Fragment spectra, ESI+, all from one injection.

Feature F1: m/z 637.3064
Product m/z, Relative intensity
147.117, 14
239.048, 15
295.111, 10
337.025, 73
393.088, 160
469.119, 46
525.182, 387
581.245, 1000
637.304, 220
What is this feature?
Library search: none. Tentative formulas, best first: C33H51O8P2+, score 0.42. Neutral losses: C4H8 to 581.245. Eluted at 8.5 min.

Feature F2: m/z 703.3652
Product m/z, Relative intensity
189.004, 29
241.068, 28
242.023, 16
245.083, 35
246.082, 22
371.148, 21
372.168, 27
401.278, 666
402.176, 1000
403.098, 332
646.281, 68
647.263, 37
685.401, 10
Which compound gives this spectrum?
Tentative composition C35H59O10P2+. What was isolated is the M+2 isotope of that ion. Eluted at 8.5 min.

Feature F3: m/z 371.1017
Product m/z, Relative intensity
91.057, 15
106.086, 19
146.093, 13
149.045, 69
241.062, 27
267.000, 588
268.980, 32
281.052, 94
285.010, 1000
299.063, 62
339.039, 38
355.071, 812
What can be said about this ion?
Likely siloxane background ion. This scan alone may not settle the call. (p = 0.93). Eluted at 8.6 min.

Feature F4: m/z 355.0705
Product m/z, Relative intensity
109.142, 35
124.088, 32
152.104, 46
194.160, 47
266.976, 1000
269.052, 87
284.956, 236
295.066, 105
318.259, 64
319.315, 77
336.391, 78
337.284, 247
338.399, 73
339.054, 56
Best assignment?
Likely siloxane background ion. This scan alone may not settle the call. (p = 0.93). Eluted at 8.6 min.

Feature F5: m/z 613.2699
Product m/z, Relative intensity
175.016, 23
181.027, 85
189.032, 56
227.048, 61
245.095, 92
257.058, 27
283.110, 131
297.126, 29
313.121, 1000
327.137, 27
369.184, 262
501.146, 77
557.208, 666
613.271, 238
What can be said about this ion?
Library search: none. Tentative formulas, best first: C30H47O9P2+, score 0.38; C35H43NaO6P+, score 0.08. Neutral losses: C4H8 to 557.208. Eluted at 8.7 min.

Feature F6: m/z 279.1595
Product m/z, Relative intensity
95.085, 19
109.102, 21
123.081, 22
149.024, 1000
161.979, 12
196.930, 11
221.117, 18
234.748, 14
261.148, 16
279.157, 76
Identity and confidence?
Ion C16H23O4+, likely [M+H]+ of C16H22O4; structure open. Class: Benzene and substituted derivatives. (p = 0.97). Eluted at 9.0 min.
Ranked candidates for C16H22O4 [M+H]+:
  Dibutyl phthalate, CCCCOC(=O)c1ccccc1C(=O)OCCCC, p=30%
  Diisobutyl phthalate, CC(C)COC(=O)c1ccccc1C(=O)OCC(C)C, p=11%
  MEHP, CCCCC(CC)COC(=O)c1ccccc1C(=O)O, p=7%
  Octyl hydrogen phthalate, CCCCCCCCOC(=O)c1ccccc1C(=O)O, p=5%
  other, p=47%

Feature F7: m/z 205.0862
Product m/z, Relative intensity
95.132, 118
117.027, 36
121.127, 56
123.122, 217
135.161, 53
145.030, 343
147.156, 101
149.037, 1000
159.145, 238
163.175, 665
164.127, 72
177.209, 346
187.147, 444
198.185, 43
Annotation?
Tentative composition C12H13O3+. Some main peaks are unassigned, so the spectrum may be mixed. Eluted at 9.1 min.

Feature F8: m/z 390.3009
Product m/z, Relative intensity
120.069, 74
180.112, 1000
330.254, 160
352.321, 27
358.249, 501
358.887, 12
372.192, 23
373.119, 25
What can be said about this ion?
Tentative composition C24H40NO3+. This scan alone may not settle the call. Some main peaks are unassigned, so the spectrum may be mixed. Eluted at 9.2 min.

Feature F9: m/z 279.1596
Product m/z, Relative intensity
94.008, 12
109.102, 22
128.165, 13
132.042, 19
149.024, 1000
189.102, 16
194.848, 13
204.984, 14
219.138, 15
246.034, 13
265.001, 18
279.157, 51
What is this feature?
Tentatively Dibutyl phthalate, CCCCOC(=O)c1ccccc1C(=O)OCCCC or a related isomer (C16H22O4, [M+H]+). Class: Benzene and substituted derivatives. (p = 0.52). Eluted at 9.3 min.
Ranked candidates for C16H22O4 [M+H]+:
  Dibutyl phthalate, CCCCOC(=O)c1ccccc1C(=O)OCCCC, p=52%
  Diisobutyl phthalate, CC(C)COC(=O)c1ccccc1C(=O)OCC(C)C, p=6%
  Octyl hydrogen phthalate, CCCCCCCCOC(=O)c1ccccc1C(=O)O, p=4%
  other, p=38%

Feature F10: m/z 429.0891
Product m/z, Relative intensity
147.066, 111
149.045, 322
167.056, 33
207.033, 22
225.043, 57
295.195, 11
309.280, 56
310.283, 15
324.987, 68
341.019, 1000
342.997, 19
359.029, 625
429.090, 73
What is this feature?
Likely siloxane background ion. (p = 0.95). Eluted at 9.4 min.

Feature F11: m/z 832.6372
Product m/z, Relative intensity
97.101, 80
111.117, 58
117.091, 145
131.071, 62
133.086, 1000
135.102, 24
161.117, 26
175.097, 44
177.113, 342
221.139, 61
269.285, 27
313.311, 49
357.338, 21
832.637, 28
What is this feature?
Fragment formulas: 177.113 C8H17O4+, 133.086 C6H13O3+, 117.091 C6H13O2+. Tentatively CCCCCCCCCCCCCCCCOCCOCCOCCOCCOCCOCCOCCOCCOCCOCCOCCOCCOCCO or a related isomer (C42H86O14, [M+NH4]+). Class: Organooxygen compounds. (p = 0.56). Eluted at 9.4 min.
Ranked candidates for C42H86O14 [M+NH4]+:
  CCCCCCCCCCCCCCCCOCCOCCOCCOCCOCCOCCOCCOCCOCCOCCOCCOCCOCCO, p=56%
  other, p=44%

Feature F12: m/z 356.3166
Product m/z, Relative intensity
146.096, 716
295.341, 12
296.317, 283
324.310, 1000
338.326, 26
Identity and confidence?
Tentative composition C21H42NO3+. This scan alone may not settle the call. Some main peaks are unassigned, so the spectrum may be mixed. Eluted at 9.5 min.

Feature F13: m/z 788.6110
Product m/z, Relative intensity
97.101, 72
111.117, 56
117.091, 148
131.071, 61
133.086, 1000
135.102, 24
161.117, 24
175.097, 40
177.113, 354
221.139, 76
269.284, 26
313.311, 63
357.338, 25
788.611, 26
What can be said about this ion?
Tentatively CCCCCCCCCCCCCCCCOCCOCCOCCOCCOCCOCCOCCOCCOCCOCCOCCOCCO or a related isomer (C40H82O13, [M+NH4]+). Class: Organooxygen compounds. (p = 0.58). Eluted at 9.6 min.
Ranked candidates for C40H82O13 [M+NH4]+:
  CCCCCCCCCCCCCCCCOCCOCCOCCOCCOCCOCCOCCOCCOCCOCCOCCOCCO, p=58%
  CCCCCCCCC(CCCCCC)COCCOCCOCCOCCOCCOCCOCCOCCOCCOCCOCCOCCO, p=4%
  other, p=38%

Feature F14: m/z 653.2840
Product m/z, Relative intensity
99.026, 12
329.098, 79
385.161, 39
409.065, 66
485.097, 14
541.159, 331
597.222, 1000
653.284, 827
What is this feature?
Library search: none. Tentative formulas, best first: C36H40F3N2O6+, score 0.49. Neutral losses: C4H8 to 597.222. Eluted at 9.6 min.

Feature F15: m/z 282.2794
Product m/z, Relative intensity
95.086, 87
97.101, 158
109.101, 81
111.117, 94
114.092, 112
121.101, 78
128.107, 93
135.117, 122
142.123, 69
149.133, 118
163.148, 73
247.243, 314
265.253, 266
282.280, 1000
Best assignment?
A weak lead: FA 18:1 amide, C18H35NO, [M+H]+. (p = 0.61). Eluted at 9.6 min.

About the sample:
MS platform: LTQ Velos ETD
Preparation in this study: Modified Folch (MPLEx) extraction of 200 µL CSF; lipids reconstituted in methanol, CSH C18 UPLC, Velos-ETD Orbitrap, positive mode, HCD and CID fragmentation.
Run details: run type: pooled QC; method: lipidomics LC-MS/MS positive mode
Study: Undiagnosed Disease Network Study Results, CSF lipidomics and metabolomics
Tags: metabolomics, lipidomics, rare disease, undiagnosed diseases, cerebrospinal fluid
